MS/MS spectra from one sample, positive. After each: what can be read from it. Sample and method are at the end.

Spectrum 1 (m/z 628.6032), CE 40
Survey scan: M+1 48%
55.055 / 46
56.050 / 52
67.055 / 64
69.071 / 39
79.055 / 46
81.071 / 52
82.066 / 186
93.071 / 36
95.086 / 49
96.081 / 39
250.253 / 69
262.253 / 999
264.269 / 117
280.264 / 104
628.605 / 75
The ion is C42H78NO2+. RT 7.2 min.

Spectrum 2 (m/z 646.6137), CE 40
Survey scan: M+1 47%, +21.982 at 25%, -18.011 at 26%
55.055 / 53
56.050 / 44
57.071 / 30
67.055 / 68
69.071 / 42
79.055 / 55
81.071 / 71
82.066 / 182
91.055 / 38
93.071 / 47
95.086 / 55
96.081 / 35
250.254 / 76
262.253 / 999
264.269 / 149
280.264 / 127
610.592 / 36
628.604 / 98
The ion is C42H80NO3+. RT 7.2 min.

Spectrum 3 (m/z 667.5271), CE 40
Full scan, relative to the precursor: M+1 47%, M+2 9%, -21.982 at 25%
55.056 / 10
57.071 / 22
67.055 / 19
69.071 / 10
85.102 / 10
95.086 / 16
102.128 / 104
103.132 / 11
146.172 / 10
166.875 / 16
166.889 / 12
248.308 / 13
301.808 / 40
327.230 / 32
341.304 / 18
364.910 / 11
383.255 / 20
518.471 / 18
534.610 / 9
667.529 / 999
Tentative composition C41H72NaO5+. RT 7.1 min.

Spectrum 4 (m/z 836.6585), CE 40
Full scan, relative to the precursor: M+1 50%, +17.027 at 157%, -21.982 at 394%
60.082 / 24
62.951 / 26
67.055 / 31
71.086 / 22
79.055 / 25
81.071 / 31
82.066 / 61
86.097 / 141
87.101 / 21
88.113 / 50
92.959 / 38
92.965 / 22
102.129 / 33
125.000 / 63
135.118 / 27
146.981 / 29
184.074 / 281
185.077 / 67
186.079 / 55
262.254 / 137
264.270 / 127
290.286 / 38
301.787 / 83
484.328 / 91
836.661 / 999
By mass alone: 135.118 C10H15+, 102.129 C6H16N+, 88.113 C5H14N+, 86.097 C5H12N+, 82.066 C5H8N+, 81.071 C6H9+, 79.055 C6H7+, 71.086 C5H11+, 67.055 C5H7+. Formula: undetermined. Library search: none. RT 7.3 min.

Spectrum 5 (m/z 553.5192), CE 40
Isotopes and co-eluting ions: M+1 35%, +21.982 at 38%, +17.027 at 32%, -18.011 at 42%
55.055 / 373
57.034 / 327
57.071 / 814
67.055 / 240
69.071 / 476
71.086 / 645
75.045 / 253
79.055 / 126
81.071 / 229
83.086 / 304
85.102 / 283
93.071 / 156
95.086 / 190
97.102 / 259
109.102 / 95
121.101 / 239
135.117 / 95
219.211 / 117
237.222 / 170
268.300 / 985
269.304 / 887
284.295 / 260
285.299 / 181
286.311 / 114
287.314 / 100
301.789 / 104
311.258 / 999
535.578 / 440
By mass alone: 135.117 C10H15+, 121.101 C9H13+, 109.102 C8H13+, 97.102 C7H13+, 95.086 C7H11+, 93.071 C7H9+, 85.102 C6H13+, 83.086 C6H11+, 81.071 C6H9+, 79.055 C6H7+, 75.045 C3H7O2+, 71.086 C5H11+, 69.071 C5H9+, 57.071 C4H9+, 57.034 C3H5O+. Formula: undetermined. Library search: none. RT 7.1 min.

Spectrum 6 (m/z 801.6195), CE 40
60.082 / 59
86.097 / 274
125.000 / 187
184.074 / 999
Tentative composition C45H87NO8P+. The spectrum may be mixed. RT 7.2 min.

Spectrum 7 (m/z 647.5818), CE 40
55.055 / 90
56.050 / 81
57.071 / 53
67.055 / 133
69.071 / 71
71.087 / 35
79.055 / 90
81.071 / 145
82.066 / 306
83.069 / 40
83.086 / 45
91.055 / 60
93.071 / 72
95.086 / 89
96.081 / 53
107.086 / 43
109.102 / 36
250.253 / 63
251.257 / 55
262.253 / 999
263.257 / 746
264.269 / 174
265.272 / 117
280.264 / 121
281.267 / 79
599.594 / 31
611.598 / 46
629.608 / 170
By mass alone: 96.081 C6H10N+, 95.086 C7H11+, 93.071 C7H9+, 91.055 C7H7+, 82.066 C5H8N+, 81.071 C6H9+, 79.055 C6H7+, 69.071 C5H9+, 67.055 C5H7+, 57.071 C4H9+. Formula: undetermined. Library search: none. The spectrum may be mixed. RT 7.2 min.

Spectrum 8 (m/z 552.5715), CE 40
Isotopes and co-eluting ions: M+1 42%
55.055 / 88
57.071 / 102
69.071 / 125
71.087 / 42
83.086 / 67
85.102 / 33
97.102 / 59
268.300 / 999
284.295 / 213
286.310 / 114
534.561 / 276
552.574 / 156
The ion is C36H74NO2+. RT 7.1 min.

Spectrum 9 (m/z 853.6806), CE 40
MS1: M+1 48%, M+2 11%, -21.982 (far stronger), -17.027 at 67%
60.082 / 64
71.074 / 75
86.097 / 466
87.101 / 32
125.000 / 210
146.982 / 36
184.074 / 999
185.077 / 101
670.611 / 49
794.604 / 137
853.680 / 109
By mass alone: 86.097 C5H12N+, 60.082 C3H10N+. Formula: undetermined. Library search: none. RT 7.3 min.

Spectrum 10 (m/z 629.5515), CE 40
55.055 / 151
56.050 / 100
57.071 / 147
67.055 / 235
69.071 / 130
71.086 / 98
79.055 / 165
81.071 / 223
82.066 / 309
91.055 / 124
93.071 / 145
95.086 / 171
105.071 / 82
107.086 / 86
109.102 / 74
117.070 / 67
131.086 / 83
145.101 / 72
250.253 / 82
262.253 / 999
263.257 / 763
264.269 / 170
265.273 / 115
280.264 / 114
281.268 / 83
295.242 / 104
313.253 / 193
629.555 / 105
By mass alone: 131.086 C10H11+, 117.070 C9H9+, 109.102 C8H13+, 107.086 C8H11+, 105.071 C8H9+, 95.086 C7H11+, 93.071 C7H9+, 91.055 C7H7+, 82.066 C5H8N+, 81.071 C6H9+, 79.055 C6H7+, 71.086 C5H11+, 69.071 C5H9+, 67.055 C5H7+, 57.071 C4H9+. Formula: undetermined. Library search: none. The spectrum may be mixed. RT 7.2 min.

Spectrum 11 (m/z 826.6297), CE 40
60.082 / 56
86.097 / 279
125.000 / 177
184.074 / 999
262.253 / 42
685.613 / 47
Tentative composition C47H89NO8P+. The spectrum may be mixed. RT 7.2 min.
Assigned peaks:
60.082 = C3H10N+
86.097 = C5H12N+
125.000 = C2H6O4P+
184.074 = C5H15NO4P+

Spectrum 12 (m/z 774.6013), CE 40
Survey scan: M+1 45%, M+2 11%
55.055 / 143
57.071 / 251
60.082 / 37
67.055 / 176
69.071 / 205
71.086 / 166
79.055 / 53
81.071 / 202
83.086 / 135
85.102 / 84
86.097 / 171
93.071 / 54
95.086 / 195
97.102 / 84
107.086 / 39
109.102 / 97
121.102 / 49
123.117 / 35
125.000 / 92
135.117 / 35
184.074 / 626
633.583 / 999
The ion is C43H85NO8P+. Class: Glycerophospholipids. (p = 1.00). RT 7.1 min.
Assigned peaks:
55.055 = C4H7+
57.071 = C4H9+
67.055 = C5H7+
69.071 = C5H9+
71.086 = C5H11+
79.055 = C6H7+
81.071 = C6H9+
83.086 = C6H11+
85.102 = C6H13+
86.097 = C5H12N+
93.071 = C7H9+
95.086 = C7H11+
97.102 = C7H13+
109.102 = C8H13+
121.102 = C9H13+
125.000 = C2H6O4P+
184.074 = C5H15NO4P+

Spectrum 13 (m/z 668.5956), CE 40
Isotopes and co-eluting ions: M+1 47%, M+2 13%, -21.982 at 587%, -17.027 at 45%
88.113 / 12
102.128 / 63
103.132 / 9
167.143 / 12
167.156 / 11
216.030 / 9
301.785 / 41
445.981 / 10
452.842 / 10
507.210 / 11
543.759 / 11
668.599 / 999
The ion is C42H79NNaO3+. This ion alone may not settle the call. RT 7.2 min.

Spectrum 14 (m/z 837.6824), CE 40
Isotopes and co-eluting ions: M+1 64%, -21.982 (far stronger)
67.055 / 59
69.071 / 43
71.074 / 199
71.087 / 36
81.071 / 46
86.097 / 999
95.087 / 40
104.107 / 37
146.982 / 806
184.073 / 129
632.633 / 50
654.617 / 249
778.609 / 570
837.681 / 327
C47H95N2NaO6P+; most likely C47H95N2O6P as [M+Na]+. No structure assigned. Class: Sphingolipids. (p = 0.83). RT 7.1 min.
Assigned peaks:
67.055 = C5H7+
69.071 = C5H9+
81.071 = C6H9+
86.097 = C5H12N+
95.087 = C7H11+
146.982 = C2H5NaO4P+
632.633 = C40H83NNaO2+
837.681 = C47H95N2NaO6P+ precursor

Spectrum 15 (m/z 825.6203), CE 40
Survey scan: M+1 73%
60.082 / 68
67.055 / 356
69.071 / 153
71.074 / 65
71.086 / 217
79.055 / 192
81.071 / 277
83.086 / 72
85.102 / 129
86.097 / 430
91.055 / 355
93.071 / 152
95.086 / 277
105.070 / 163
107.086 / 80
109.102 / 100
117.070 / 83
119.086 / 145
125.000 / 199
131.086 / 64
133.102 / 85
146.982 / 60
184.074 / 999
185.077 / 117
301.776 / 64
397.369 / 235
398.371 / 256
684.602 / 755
The ion is C47H87NO8P+. Class: Glycerophospholipids. What was isolated is the M+1 isotope of that ion. (p = 0.94). RT 7.2 min.

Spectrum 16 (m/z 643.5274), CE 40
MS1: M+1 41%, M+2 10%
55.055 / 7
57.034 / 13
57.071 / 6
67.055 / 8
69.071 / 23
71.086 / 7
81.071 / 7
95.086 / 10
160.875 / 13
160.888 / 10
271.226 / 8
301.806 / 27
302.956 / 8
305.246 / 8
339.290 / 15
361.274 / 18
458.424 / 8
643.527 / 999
Tentative composition C39H72NaO5+. (p = 0.78). RT 7.1 min.
Assigned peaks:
55.055 = C4H7+
57.034 = C3H5O+
57.071 = C4H9+
67.055 = C5H7+
69.071 = C5H9+
71.086 = C5H11+
81.071 = C6H9+
95.086 = C7H11+
305.246 = C18H34NaO2+
339.290 = C19H40NaO3+
361.274 = C21H38NaO3+
643.527 = C39H72NaO5+ precursor

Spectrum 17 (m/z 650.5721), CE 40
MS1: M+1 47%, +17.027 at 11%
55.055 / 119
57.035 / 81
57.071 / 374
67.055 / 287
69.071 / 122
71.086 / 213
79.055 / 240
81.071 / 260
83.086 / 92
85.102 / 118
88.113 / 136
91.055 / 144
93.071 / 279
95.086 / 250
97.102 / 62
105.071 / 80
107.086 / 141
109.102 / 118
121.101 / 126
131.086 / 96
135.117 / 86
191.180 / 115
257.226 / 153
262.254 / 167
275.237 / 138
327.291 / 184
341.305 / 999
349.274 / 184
The ion is C40H76NO5+. Class: Glycerolipids. (p = 0.95). RT 7.2 min.
Assigned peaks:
55.055 = C4H7+
57.035 = C3H5O+
57.071 = C4H9+
67.055 = C5H7+
69.071 = C5H9+
71.086 = C5H11+
79.055 = C6H7+
81.071 = C6H9+
83.086 = C6H11+
85.102 = C6H13+
91.055 = C7H7+
93.071 = C7H9+
95.086 = C7H11+
97.102 = C7H13+
105.071 = C8H9+
107.086 = C8H11+
109.102 = C8H13+
121.101 = C9H13+
131.086 = C10H11+
135.117 = C10H15+
262.254 = C18H32N+
327.291 = C20H39O3+

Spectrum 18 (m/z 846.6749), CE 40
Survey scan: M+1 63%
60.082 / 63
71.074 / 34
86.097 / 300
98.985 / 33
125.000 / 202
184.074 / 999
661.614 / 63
Tentative composition C49H94NNaO6P+. This ion alone may not settle the call. (p = 0.58). RT 7.2 min.
Assigned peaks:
60.082 = C3H10N+
86.097 = C5H12N+

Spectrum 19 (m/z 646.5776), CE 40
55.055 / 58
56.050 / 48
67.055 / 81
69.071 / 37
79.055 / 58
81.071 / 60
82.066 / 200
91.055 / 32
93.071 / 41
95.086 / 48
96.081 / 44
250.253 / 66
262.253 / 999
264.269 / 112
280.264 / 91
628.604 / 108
Tentative composition C41H76NO4+. The spectrum may be mixed. RT 7.2 min.

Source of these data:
Species: Homo sapiens
MS platform: Thermo Q Exactive HF hybrid Orbitrap
Material: A549 cells
Time: 4 days
Strain: A549
Treatment: mock infection (DMEM only)
Project: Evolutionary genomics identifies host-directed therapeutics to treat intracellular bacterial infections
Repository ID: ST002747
